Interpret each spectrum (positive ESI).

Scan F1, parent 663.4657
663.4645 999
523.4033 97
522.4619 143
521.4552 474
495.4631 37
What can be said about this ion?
Likely formula C33H68O11 ([M+Na]+, ion C33H68NaO11+). Another ion of the same compound would help confirm this. (p = 0.77). Observed at 5.8 min.
Fragment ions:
  521.4552 = C31H62NaO4+
  663.4645 = precursor

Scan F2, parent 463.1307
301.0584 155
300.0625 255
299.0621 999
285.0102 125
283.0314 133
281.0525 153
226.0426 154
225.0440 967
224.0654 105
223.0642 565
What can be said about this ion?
Not annotated. Observed at 5.9 min.

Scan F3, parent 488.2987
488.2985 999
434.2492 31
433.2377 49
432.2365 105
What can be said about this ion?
Best ion formula, uncertain: C26H43NNaO6+. This scan alone may not settle the call. (p = 0.87). Observed at 6.1 min.
Fragment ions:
  432.2365 = C22H35NNaO6+
  488.2985 = precursor

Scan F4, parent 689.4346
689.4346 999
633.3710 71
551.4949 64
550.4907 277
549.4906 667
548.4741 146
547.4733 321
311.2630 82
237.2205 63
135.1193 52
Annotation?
Best ion formula, uncertain: C34H57N8O7+. The call may need more than this one scan. Some main peaks are unassigned, so the spectrum may be mixed. Observed at 6.4 min.

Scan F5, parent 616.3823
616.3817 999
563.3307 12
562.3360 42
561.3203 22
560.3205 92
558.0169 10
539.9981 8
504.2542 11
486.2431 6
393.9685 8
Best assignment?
Mass differences fit C4H8 to 560.3205. Formula candidates: C30H54N3O10+ 0.09. Observed at 6.5 min.

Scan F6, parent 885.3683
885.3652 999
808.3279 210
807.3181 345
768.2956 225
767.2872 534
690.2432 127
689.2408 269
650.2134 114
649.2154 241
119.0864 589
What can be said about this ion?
[M+H]+ of C53H58O8P2; best candidate, uncertain: CC(C)(c1ccccc1)c1ccc(OP2(=O)OCC3(CO2)COP(=O)(Oc2ccc(C(C)(C)c4ccccc4)cc2C(C)(C)c2ccccc2)OC3)c(C(C)(C)c2ccccc2)c1. (p = 0.54). Observed at 6.7 min.
Fragment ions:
  119.0864 = C9H11+
  650.2134 = C42H36O3P2+•
  767.2872 = C51H45O3P2+
  768.2956 = C51H46O3P2+•
  808.3279 = C47H54O8P2+•
  885.3652 = precursor
Candidates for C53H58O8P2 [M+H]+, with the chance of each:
  54% CC(C)(c1ccccc1)c1ccc(OP2(=O)OCC3(CO2)COP(=O)(Oc2ccc(C(C)(C)c4ccccc4)cc2C(C)(C)c2ccccc2)OC3)c(C(C)(C)c2ccccc2)c1
  46% none of these

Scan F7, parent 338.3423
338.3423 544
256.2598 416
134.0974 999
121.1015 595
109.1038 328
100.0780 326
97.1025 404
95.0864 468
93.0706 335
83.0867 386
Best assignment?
Likely formula C22H43NO ([M+H]+, ion C22H44NO+). Observed at 6.8 min.

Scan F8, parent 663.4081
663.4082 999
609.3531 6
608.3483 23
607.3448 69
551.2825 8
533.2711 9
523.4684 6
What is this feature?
Best ion formula, uncertain: C35H60NaO10+. This scan alone may not settle the call. (p = 0.70). Observed at 6.8 min.
Fragment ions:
  533.2711 = C27H42NaO9+
  551.2825 = C27H44NaO10+
  607.3448 = C31H52NaO10+
  663.4082 = precursor

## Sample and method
Organism or sample type: Escherichia coli
Instrument: impact HD
Extract: methanol-water (4:1)
Study: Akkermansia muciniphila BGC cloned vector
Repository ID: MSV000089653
